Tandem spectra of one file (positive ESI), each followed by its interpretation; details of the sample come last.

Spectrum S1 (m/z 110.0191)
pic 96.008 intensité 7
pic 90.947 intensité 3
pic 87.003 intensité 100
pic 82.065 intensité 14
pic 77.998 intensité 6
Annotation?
Probably not a sample metabolite as such: magnesium adduct ion, MgC2H4N3O+. This scan alone may not settle the call. It comes off at 1.0 min.

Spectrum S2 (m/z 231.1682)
pic 231.168 intensité 79 [C11H23N2O3+ precursor]
pic 185.163 intensité 28 [C10H21N2O+ (CH2O2 lost)]
pic 132.101 intensité 100 [C6H14NO2+ (C5H9NO lost)]
pic 86.096 intensité 83 [C5H12N+]
pic 86.059 intensité 4
Which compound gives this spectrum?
Ion C11H23N2O3+, likely [M+H]+ of C11H22N2O3; structure open. Class: Carboxylic acids and derivatives. It comes off at 1.1 min.
Ranked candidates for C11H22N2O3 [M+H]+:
- Valylleucine, CC(C)CC(NC(=O)C(N)C(C)C)C(=O)O (25%)
- ValylIsoleucine, CCC(C)C(NC(=O)C(N)C(C)C)C(=O)O (11%)
- Leucylvaline, CC(C)CC(N)C(=O)NC(C(=O)O)C(C)C (4%)
- none of these (60%)

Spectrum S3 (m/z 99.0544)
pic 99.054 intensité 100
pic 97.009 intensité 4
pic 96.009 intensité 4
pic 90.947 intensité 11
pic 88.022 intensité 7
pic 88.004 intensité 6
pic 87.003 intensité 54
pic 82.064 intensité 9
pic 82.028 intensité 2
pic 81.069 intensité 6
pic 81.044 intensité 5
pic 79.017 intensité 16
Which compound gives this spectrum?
Composition C4H7N2O+; not identified further. This scan alone may not settle the call. It comes off at 1.1 min.

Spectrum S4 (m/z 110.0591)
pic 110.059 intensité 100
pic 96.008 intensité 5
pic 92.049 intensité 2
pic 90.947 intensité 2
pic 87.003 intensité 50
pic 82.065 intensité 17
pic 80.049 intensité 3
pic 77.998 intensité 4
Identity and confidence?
Tentative composition C6H8NO+. It comes off at 1.1 min.

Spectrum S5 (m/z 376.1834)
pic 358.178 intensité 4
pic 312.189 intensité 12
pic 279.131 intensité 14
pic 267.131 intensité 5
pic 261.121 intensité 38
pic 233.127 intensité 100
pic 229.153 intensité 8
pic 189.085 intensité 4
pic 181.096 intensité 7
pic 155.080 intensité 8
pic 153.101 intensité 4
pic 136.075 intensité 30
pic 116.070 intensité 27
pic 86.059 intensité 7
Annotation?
Ranked ion formulas (unconfirmed): C19H26N3O5+ (score 0.79, explains 92%). Top candidate: [M+H]+ of C19H25N3O5. If C19H26N3O5+: peaks explained: 279.131 C14H19N2O4+, 267.131 C13H19N2O4+, 261.121 C14H17N2O3+, 233.127 C13H17N2O2+, 229.153 C11H21N2O3+, 189.085 C7H13N2O4+, 181.096 C9H13N2O2+, 155.080 C7H11N2O2+, 153.101 C8H13N2O+, 136.075 C8H10NO+, 116.070 C5H10NO2+, 86.059 C4H8NO+. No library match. It comes off at 1.1 min.

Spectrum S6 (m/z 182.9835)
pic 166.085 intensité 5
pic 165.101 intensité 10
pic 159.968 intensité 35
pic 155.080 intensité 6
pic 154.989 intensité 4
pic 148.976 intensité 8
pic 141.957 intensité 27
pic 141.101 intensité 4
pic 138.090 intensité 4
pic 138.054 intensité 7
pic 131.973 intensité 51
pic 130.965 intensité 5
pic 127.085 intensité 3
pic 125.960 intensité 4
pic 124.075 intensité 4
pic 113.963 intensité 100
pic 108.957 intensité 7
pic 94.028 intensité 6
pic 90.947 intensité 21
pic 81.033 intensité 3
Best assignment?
Probably not a sample metabolite as such: iron adduct ion, FeC5H7N2O2+. It comes off at 1.2 min.

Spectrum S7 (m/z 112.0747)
pic 112.075 intensité 100 [C6H10NO+ precursor]
pic 98.007 intensité 2
pic 97.051 intensité 1
pic 95.060 intensité 12
pic 95.048 intensité 12 [C6H7O+ (NH3 lost)]
pic 94.064 intensité 4 [C6H8N+ (H2O lost)]
pic 94.028 intensité 2
pic 89.001 intensité 2
pic 88.952 intensité 2
pic 84.080 intensité 8 [C5H10N+ (CO lost)]
pic 84.055 intensité 1
pic 84.044 intensité 3 [C4H6NO+ (C2H4 lost)]
pic 83.060 intensité 1
pic 83.036 intensité 1
Identity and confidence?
Ion C6H10NO+, likely [M+H]+ of C6H9NO; structure open. It comes off at 1.2 min.
Ranked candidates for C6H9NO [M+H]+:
- 5-Imino-2-methyl-1-cyclopenten-1-ol, CC1=C(O)C(=N)CC1 (12%)
- 3-methyl-3,4-dihydro-1H-pyridin-2-one, CC1CC=CNC1=O (4%)
- 3-amino-2-methylcyclopent-2-en-1-one, CC1=C(N)CCC1=O (3%)
- none of these (81%)

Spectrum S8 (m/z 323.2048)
pic 323.204 intensité 5 [C16H27N4O3+ precursor]
pic 254.148 intensité 56 [C12H20N3O3+ (C4H7N lost)]
pic 236.137 intensité 6 [C12H18N3O2+ (C4H9NO lost)]
pic 226.153 intensité 4
pic 197.127 intensité 34 [C10H17N2O2+]
pic 169.132 intensité 100 [C9H17N2O+]
pic 127.086 intensité 40 [C6H11N2O+]
Annotation?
Tentative composition C16H27N4O3+. It comes off at 1.2 min.

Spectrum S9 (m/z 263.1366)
pic 263.136 intensité 100 [C14H19N2O3+ precursor]
pic 245.124 intensité 1
pic 235.073 intensité 4
pic 218.127 intensité 5
pic 217.132 intensité 5 [C13H17N2O+ (CH2O2 lost)]
pic 199.132 intensité 2
pic 197.127 intensité 12 [C10H17N2O2+ (C4H2O lost)]
pic 169.132 intensité 2
pic 166.085 intensité 6 [C9H12NO2+ (C5H7NO lost)]
pic 150.057 intensité 8
pic 144.063 intensité 1
pic 120.080 intensité 9 [C8H10N+]
pic 86.096 intensité 34 [C5H12N+]
pic 84.080 intensité 1
What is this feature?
Ion C14H19N2O3+, likely [M+H]+ of C14H18N2O3; structure open. This scan alone may not settle the call. It comes off at 1.2 min.

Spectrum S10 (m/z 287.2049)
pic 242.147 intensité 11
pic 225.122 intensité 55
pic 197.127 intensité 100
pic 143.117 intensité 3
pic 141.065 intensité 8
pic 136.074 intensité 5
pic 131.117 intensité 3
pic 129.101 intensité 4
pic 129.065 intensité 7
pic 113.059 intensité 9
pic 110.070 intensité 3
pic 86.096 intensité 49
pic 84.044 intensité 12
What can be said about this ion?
Mass differences fit C2H7N to 242.147. Ranked ion formulas (unconfirmed): C13H27N4O3+ (score 0.54, explains 85%). Top candidate: [M+H]+ of C13H26N4O3. If C13H27N4O3+: fragment formulas: 242.147 C11H20N3O3+, 197.127 C10H17N2O2+, 141.065 C6H9N2O2+, 136.074 C8H10NO+, 129.101 C6H13N2O+, 129.065 C5H9N2O2+, 113.059 C6H9O2+, 86.096 C5H12N+, 84.044 C4H6NO+. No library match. It comes off at 1.3 min.

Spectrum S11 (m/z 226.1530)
pic 226.154 intensité 11 [C11H20N3O2+ precursor]
pic 209.126 intensité 12 [C11H17N2O2+ (NH3 lost)]
pic 208.143 intensité 14 [C11H18N3O+ (H2O lost)]
pic 198.130 intensité 45
pic 169.132 intensité 43 [C9H17N2O+ (C2H3NO lost)]
pic 155.080 intensité 43 [C7H11N2O2+ (C4H9N lost)]
pic 142.068 intensité 5
pic 141.065 intensité 3
pic 130.069 intensité 5
pic 129.065 intensité 7 [C5H9N2O2+ (C6H11N lost)]
pic 127.085 intensité 100 [C6H11N2O+ (C5H9NO lost)]
pic 127.049 intensité 4
pic 87.099 intensité 56
pic 86.096 intensité 75 [C5H12N+]
pic 85.047 intensité 26
pic 84.044 intensité 51 [C4H6NO+]
What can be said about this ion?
Ion C11H20N3O2+, likely [M+H]+ of C11H19N3O2; structure open. Class: Carboxylic acids and derivatives. It comes off at 1.3 min.
Ranked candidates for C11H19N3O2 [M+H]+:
- NCC(=O)N1CCCC1C(=O)N1CCCC1 (in silico) (10%)
- none of these (90%)

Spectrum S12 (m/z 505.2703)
pic 505.268 intensité 22 [C22H38N6NaO6+ precursor]
pic 264.129 intensité 100 [C11H19N3NaO3+]
pic 155.080 intensité 5 [C7H11N2O2+]
pic 127.085 intensité 5 [C6H11N2O+]
pic 120.080 intensité 4 [C8H10N+]
pic 116.070 intensité 4 [C5H10NO2+]
pic 115.086 intensité 3
pic 110.070 intensité 6 [C5H8N3+]
pic 86.096 intensité 4 [C5H12N+]
pic 86.059 intensité 6 [C4H8NO+]
Best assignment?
Tentative composition C22H38N6NaO6+. This ion alone may not settle the call. It comes off at 1.4 min.

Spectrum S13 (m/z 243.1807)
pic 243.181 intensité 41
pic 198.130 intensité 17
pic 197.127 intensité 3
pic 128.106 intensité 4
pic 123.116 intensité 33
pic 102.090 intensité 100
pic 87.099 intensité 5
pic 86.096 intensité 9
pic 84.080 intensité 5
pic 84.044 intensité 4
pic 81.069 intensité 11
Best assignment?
By mass alone: 123.116 C9H15+, 102.090 C5H12NO+, 86.096 C5H12N+, 84.080 C5H10N+, 81.069 C6H9+. No formula scored well. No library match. It comes off at 1.4 min.

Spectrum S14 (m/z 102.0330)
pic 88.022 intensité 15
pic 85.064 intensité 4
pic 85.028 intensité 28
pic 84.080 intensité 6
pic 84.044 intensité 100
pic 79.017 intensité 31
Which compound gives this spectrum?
No formula scored well. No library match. It comes off at 1.4 min.

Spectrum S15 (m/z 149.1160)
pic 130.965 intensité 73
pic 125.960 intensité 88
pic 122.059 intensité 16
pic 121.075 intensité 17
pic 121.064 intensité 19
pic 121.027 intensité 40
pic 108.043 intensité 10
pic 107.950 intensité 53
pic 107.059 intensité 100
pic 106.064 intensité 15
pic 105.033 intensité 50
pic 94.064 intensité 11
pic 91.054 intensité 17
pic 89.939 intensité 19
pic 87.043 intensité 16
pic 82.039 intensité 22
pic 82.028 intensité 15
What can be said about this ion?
No formula scored well. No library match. It comes off at 1.4 min.

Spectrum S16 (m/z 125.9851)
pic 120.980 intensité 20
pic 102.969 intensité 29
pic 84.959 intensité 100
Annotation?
Probably not a sample metabolite as such: calcium adduct ion, CaC3H4NO2+. It comes off at 1.5 min.

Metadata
Sample origin: Homo sapiens
Acquired on: Q Exactive
Sample: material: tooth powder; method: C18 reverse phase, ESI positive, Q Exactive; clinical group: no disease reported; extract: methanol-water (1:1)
Data set: phase2 1000 teeth
